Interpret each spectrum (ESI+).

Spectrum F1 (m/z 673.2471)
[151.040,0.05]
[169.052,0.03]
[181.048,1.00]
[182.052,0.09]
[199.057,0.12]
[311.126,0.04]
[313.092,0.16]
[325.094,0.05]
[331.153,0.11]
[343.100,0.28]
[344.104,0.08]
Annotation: Ion formula probably C34H41O14+. Likely class: Tannins. It comes off at 3.5 min.
Peak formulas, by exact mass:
181.048 C9H9O4+
313.092 C14H17O8+
325.094 C15H17O8+
331.153 C19H23O5+
343.100 C15H19O9+

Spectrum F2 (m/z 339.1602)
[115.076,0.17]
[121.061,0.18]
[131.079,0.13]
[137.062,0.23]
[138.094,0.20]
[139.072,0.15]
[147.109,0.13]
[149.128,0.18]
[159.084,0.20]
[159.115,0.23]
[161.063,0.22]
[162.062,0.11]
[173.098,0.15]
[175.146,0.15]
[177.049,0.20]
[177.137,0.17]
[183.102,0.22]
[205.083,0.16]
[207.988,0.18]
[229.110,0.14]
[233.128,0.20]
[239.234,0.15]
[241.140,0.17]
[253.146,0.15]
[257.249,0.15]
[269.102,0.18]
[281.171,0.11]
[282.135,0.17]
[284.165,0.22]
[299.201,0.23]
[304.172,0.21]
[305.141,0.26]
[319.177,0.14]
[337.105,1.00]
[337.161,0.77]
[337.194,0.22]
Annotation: Small ions: 149.128 C6H17N2O2+, 115.076 C6H11O2+. It comes off at 3.5 min.

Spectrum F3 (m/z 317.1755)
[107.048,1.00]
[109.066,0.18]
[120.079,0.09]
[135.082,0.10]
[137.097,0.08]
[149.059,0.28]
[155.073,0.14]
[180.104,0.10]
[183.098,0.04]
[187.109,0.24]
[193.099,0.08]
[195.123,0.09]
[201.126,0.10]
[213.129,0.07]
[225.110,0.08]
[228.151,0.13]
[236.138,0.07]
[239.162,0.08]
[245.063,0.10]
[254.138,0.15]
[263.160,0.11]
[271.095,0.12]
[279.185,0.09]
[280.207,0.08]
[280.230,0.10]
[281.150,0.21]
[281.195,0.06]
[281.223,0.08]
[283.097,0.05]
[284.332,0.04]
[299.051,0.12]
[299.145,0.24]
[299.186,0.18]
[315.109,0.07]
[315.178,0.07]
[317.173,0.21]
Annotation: Ion formula probably C19H25O4+. It comes off at 3.5 min.

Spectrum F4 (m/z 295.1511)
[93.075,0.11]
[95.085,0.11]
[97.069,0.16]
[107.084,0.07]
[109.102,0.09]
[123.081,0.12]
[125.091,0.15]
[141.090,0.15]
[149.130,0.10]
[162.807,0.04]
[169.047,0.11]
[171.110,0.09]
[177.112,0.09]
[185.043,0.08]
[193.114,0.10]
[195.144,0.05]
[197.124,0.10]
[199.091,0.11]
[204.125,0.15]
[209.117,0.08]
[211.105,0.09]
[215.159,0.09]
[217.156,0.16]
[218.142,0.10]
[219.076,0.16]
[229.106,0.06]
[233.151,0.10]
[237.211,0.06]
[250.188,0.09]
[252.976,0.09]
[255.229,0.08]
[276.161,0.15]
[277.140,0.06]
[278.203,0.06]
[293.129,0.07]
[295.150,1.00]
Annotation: Ion formula probably C14H24NaO5+. This spectrum alone may not be enough to confirm it. It comes off at 3.5 min.

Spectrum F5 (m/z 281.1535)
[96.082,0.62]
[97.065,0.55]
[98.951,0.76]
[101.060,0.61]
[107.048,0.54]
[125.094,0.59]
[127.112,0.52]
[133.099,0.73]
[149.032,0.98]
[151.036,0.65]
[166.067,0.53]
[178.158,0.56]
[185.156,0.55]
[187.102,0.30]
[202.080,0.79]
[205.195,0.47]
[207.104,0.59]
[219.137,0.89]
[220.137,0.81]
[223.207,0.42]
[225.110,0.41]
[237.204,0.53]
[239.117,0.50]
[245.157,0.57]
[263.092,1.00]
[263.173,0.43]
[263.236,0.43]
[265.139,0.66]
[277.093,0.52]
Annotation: The ion is C19H21O2+. This scan alone may not settle the call. Much of the strong signal is not assigned to this ion. It comes off at 3.5 min.

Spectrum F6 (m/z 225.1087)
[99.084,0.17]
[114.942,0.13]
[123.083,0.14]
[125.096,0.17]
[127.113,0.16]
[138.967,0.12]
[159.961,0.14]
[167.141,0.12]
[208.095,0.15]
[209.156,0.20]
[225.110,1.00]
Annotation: Ion formula probably C10H18NaO4+. This scan alone may not settle the call. It comes off at 3.5 min.

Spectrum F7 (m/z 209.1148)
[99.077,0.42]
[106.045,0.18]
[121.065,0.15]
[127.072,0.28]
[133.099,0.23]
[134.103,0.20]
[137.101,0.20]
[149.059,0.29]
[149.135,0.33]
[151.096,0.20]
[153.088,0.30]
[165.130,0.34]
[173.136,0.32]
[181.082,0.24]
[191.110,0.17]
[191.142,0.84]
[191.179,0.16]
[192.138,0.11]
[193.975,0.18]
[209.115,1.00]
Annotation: Ion formula probably C10H18NaO3+. This scan alone may not settle the call. It comes off at 3.6 min.

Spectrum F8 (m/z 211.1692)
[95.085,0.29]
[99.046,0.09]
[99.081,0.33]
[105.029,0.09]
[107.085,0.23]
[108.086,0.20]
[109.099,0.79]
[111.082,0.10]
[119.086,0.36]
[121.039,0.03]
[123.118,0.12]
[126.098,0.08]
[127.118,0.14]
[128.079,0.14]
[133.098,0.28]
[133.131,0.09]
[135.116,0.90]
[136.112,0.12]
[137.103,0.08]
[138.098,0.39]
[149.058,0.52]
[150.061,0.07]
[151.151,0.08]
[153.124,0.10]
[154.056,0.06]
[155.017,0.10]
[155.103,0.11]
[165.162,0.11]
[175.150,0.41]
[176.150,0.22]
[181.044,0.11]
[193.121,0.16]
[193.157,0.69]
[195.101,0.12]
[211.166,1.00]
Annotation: Precursor loses H2O to 193.157. Small ions: 136.112 C9H14N+, 135.116 C10H15+, 123.118 C9H15+, 107.085 C8H11+, 99.081 C6H11O+, 95.085 C7H11+. It comes off at 3.6 min.

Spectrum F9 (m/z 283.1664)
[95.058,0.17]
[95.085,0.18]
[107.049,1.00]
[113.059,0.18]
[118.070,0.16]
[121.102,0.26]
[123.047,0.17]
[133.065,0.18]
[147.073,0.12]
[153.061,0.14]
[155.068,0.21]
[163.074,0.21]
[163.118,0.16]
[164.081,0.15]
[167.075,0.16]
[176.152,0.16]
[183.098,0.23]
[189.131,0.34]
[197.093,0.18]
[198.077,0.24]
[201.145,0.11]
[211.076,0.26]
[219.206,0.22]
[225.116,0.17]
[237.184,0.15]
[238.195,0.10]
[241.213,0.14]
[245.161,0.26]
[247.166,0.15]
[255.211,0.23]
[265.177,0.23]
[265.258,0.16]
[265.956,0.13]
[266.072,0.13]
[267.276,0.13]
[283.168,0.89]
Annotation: Ion formula probably C19H23O2+. This scan alone may not settle the call. Much of the strong signal is not assigned to this ion. It comes off at 3.6 min.

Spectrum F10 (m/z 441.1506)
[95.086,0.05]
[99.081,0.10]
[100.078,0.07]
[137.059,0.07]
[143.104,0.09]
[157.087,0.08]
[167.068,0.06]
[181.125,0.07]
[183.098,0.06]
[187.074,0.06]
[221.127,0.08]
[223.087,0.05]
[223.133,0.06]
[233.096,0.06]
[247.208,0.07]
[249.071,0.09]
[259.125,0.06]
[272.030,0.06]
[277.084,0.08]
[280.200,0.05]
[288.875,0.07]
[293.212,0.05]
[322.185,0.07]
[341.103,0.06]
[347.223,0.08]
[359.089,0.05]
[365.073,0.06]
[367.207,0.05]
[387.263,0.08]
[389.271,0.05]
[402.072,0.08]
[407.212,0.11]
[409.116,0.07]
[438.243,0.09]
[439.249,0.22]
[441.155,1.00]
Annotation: Small ions: 99.081 C6H11O+, 95.086 C7H11+. It comes off at 3.6 min.

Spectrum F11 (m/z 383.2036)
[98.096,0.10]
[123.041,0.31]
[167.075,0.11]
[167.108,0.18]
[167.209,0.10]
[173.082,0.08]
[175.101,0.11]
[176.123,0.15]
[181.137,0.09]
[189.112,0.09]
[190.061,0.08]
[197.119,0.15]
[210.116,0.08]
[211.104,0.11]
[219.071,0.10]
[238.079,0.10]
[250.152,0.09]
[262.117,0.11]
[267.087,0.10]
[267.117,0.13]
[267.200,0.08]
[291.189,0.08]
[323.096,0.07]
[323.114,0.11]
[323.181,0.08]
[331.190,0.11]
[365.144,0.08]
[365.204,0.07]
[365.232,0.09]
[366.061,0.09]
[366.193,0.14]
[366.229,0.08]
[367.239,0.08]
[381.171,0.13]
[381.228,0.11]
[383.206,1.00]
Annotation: Ion formula probably C20H31O7+. This spectrum alone may not be enough to confirm it. It comes off at 3.6 min.

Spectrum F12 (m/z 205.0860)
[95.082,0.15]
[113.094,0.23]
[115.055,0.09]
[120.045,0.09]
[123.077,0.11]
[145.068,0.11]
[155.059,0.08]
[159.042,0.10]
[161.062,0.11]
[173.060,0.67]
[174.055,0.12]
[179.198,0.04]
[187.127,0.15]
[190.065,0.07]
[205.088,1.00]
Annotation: Precursor loses CH4O to 173.060. Small ions: 115.055 C9H7+. It comes off at 3.7 min.

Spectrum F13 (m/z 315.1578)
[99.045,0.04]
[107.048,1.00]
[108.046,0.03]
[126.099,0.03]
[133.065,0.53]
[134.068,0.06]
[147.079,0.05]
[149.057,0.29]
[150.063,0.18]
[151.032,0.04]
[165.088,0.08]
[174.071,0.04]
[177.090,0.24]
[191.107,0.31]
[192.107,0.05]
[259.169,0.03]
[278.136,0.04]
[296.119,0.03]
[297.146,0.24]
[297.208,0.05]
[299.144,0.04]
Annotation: Likely Platyphyllonol, O=C(CCc1ccc(O)cc1)CC(O)CCc1ccc(O)cc1 or a close isomer (C19H22O4, [M+H]+). Likely class: Diarylheptanoids. It comes off at 3.7 min.
Possible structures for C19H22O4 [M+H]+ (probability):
Platyphyllonol, O=C(CCc1ccc(O)cc1)CC(O)CCc1ccc(O)cc1 (0.34)
not listed (0.66)
Peak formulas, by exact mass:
107.048 C7H7O+
133.065 C9H9O+
147.079 C10H11O+
177.090 C11H13O2+
191.107 C12H15O2+
297.146 C19H21O3+ (H2O lost)

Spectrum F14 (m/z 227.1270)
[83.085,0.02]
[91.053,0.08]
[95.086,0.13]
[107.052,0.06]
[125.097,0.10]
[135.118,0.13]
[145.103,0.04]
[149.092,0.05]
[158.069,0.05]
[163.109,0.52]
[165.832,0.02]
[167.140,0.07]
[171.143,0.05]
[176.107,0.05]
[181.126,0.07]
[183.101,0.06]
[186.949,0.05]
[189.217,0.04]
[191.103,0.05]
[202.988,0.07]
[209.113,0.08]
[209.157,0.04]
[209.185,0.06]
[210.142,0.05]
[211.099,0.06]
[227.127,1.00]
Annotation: C12H19O4+; most likely C12H18O4 as [M+H]+. No structure assigned. It comes off at 3.7 min.

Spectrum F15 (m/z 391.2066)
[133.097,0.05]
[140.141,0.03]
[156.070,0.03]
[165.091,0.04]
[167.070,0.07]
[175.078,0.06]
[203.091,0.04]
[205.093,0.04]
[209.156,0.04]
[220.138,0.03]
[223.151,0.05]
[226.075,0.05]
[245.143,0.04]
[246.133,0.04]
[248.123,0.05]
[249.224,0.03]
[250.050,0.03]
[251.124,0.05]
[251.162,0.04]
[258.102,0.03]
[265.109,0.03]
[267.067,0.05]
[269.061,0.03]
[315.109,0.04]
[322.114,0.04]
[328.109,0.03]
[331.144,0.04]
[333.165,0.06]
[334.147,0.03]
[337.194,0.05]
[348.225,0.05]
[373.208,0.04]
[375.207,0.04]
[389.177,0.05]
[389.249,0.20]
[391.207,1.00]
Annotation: Ion formula probably C20H32NaO6+. This scan alone may not settle the call. It comes off at 3.7 min.

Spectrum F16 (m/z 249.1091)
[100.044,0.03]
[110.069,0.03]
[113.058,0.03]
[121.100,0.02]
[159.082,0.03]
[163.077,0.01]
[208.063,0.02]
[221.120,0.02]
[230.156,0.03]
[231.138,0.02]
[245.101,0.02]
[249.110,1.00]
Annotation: Ion formula probably C12H18NaO4+. It comes off at 3.7 min.

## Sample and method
Organism: Homo sapiens
MS platform: maXis
Preparation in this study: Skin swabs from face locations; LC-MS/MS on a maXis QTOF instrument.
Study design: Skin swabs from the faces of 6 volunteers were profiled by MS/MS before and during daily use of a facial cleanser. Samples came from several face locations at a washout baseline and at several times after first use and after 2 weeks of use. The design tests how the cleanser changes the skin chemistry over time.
Time: end of washout, week 4
Treatment: no cleanser (washout, water only)
Material: facial skin swab
Project: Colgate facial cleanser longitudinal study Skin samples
Tags: Facial cleanser, skin, temporal
